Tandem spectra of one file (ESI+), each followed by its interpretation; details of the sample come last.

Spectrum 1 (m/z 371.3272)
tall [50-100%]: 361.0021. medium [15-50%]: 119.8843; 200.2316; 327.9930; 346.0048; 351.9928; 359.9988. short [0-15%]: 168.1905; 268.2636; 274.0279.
Ion formula C21H43N2O3+; adduct and structure open. This scan alone may not settle the call. Elutes at 8.6 min.

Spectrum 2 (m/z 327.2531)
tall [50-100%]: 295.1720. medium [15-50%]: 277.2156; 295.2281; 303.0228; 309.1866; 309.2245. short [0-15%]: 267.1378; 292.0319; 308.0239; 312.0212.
Tentative composition C19H35O4+. Elutes at 8.7 min.

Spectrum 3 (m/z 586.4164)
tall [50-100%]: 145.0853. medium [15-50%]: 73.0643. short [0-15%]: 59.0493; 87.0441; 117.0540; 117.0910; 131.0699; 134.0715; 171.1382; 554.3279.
C28H60NO11+; most likely C28H56O11 as [M+NH4]+. No structure assigned. (p = 0.73). Elutes at 8.7 min.
Assigned peaks: 73.0643: C4H9O+ | 117.0540: C5H9O3+ | 131.0699: C6H11O3+ | 145.0853: C7H13O3+ | 171.1382: C10H19O2+

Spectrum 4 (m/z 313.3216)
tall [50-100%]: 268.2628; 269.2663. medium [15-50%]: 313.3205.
Tentative composition C19H41N2O+. Elutes at 8.8 min.

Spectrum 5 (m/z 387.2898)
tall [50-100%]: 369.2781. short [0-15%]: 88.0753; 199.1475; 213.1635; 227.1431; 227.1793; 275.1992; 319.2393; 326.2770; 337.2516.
[M+H-2H2O]+ of C25H42O5; probably Cholic Acid, Methyl Ester, COC(=O)CCC(C)C1CCC2C3C(O)CC4CC(O)CCC4(C)C3CC(O)C12C or a near isomer. (p = 0.82). Elutes at 8.8 min.
Assigned peaks: 199.1475: C15H19+ (loss of C10H20O3) | 213.1635: C16H21+ (loss of C9H18O3) | 227.1431: C16H19O+ (loss of C9H20O2) | 227.1793: C17H23+ (loss of C8H16O3) | 275.1992: C18H27O2+ (loss of C7H12O) | 337.2516: C24H33O+ (loss of CH6O2) | 369.2781: C25H37O2+ (loss of H2O)
Candidates for C25H42O5 [M+H-2H2O]+, with the chance of each: Cholic Acid, Methyl Ester, COC(=O)CCC(C)C1CCC2C3C(O)CC4CC(O)CCC4(C)C3CC(O)C12C: 0.36 | something else: 0.64

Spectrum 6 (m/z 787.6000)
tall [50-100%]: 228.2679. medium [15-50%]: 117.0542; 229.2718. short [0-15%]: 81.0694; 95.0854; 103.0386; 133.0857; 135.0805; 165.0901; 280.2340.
By mass alone: 133.0857 C6H13O3+, 117.0542 C5H9O3+, 103.0386 C4H7O3+, 95.0854 C7H11+, 81.0694 C6H9+. Elutes at 8.9 min.

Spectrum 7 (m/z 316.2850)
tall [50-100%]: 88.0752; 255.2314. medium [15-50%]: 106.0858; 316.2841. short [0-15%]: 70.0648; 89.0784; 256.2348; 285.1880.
C18H38NO3+; most likely C18H37NO3 as [M+H]+. No structure assigned. (p = 0.97). Elutes at 8.9 min.
Assigned peaks: 70.0648: C4H8N+ | 88.0752: C4H10NO+ | 106.0858: C4H12NO2+ | 255.2314: C16H31O2+ (loss of C2H7NO) | 316.2841: C18H38NO3+ precursor
Candidates for C18H37NO3 [M+H]+, with the chance of each: N,N-bis(2-hydroxyethyl)tetradecanamide, CCCCCCCCCCCCCC(=O)N(CCO)CCO: 0.30 | something else: 0.70

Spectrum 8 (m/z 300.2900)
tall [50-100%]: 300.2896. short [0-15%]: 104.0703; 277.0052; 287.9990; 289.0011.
C18H38NO2+; most likely C18H37NO2 as [M+H]+. No structure assigned. (p = 0.79). Elutes at 8.9 min.
Assigned peaks: 104.0703: C4H10NO2+ (loss of C14H28) | 300.2896: C18H38NO2+ precursor

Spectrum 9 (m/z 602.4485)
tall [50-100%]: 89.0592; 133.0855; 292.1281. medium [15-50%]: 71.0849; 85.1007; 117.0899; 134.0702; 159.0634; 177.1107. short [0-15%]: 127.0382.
C29H64NO11+; most likely C29H60O11 as [M+NH4]+. No structure assigned. (p = 0.84). Elutes at 9.0 min.
Assigned peaks: 71.0849: C5H11+ | 85.1007: C6H13+ | 89.0592: C4H9O2+ | 117.0899: C6H13O2+ | 127.0382: C6H7O3+ | 133.0855: C6H13O3+ | 177.1107: C8H17O4+
Candidates for C29H60O11 [M+NH4]+, with the chance of each: CCCCCCCCCOCCOCCOCCOCCOCCOCCOCCOCCOCCOCCO: 0.38 | CCCCCCCCCCCCC(OO)OCCOCCOCCOCCOCCOCCOCCOCCO: 0.06 | something else: 0.56

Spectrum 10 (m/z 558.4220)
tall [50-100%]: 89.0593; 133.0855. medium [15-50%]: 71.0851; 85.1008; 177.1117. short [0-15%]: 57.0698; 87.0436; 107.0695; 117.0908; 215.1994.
Tentatively CCCCCCCCCOCCOCCOCCOCCOCCOCCOCCOCCOCCO (C27H56O10, [M+NH4]+). Class: Organooxygen compounds. (p = 0.53). Elutes at 9.0 min.
Assigned peaks: 57.0698: C4H9+ | 71.0851: C5H11+ | 85.1008: C6H13+ | 87.0436: C4H7O2+ | 89.0593: C4H9O2+ | 107.0695: C4H11O3+ | 117.0908: C6H13O2+ | 133.0855: C6H13O3+ | 177.1117: C8H17O4+ | 215.1994: C13H27O2+
Candidates for C27H56O10 [M+NH4]+, with the chance of each: CCCCCCCCCOCCOCCOCCOCCOCCOCCOCCOCCOCCO: 0.53 | something else: 0.47

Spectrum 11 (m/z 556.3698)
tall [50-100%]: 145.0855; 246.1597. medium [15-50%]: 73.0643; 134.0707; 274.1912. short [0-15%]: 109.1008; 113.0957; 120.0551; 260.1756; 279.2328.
Tentative composition C26H54NO11+. This scan alone may not settle the call. (p = 0.72). Elutes at 9.2 min.
Assigned peaks: 73.0643: C4H9O+ | 109.1008: C8H13+ | 113.0957: C7H13O+ | 145.0855: C7H13O3+ | 246.1597: C16H22O2+• | 274.1912: C18H26O2+•

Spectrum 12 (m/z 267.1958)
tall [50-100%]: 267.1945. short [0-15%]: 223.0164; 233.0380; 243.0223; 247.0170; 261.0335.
Ion formula C16H27O3+; adduct and structure open. This scan alone may not settle the call. Elutes at 9.2 min.

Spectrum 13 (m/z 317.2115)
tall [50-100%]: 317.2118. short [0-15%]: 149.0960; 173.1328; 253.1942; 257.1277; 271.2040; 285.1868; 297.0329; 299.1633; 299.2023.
C20H29O3+; most likely C20H28O3 as [M+H]+. No structure assigned. (p = 0.72). Elutes at 9.2 min.
Assigned peaks: 149.0960: C10H13O+ (loss of C10H16O2) | 173.1328: C13H17+ (loss of C7H12O3) | 253.1942: C19H25+ (loss of CH2O2 + H2O) | 271.2040: C19H27O+ (loss of CH2O2) | 317.2118: C20H29O3+ precursor

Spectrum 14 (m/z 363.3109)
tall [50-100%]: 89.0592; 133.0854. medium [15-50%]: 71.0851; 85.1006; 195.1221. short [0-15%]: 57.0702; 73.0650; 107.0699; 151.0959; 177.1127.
[M+H]+ of C20H42O5; a weak lead is 3,6,9,12-Tetraoxatetracosan-1-ol, CCCCCCCCCCCCOCCOCCOCCOCCO or something close to it. (p = 0.56). Elutes at 9.3 min.
Assigned peaks: 57.0702: C4H9+ | 71.0851: C5H11+ | 85.1006: C6H13+ | 107.0699: C4H11O3+ | 151.0959: C6H15O4+ | 195.1221: C8H19O5+ (loss of C12H24)
Candidates for C20H42O5 [M+H]+, with the chance of each: 3,6,9,12-Tetraoxatetracosan-1-ol, CCCCCCCCCCCCOCCOCCOCCOCCO: 0.56 | something else: 0.44

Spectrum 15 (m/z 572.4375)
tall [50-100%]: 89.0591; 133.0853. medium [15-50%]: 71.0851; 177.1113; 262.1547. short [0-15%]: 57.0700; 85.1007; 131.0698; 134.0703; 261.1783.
[M+NH4]+ of C28H58O10; a weak lead is CCCCCCCCCCOCCOCCOCCOCCOCCOCCOCCOCCOCCO or something close to it. Class: Organooxygen compounds. (p = 0.50). Elutes at 9.4 min.
Assigned peaks: 57.0700: C4H9+ | 71.0851: C5H11+ | 85.1007: C6H13+ | 89.0591: C4H9O2+ | 131.0698: C6H11O3+ | 133.0853: C6H13O3+ | 177.1113: C8H17O4+ | 262.1547: C16H22O3+•
Candidates for C28H58O10 [M+NH4]+, with the chance of each: CCCCCCCCCCOCCOCCOCCOCCOCCOCCOCCOCCOCCO: 0.50 | CC(C)CCCCCCCOCCOCCOCCOCCOCCOCCOCCOCCOCCO: 0.04 | something else: 0.46

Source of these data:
Source given for the study: environmental samples
Mass spectrometer: LTQ Orbitrap Elite
Latitude and longitude as deposited: 32.55 N, 117.08 W
Site: Tijuana River
Extract: PPL solid-phase extraction
Method: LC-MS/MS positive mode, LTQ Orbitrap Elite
Setting: river water (Tijuana River)
Material: seawater or river water
Project: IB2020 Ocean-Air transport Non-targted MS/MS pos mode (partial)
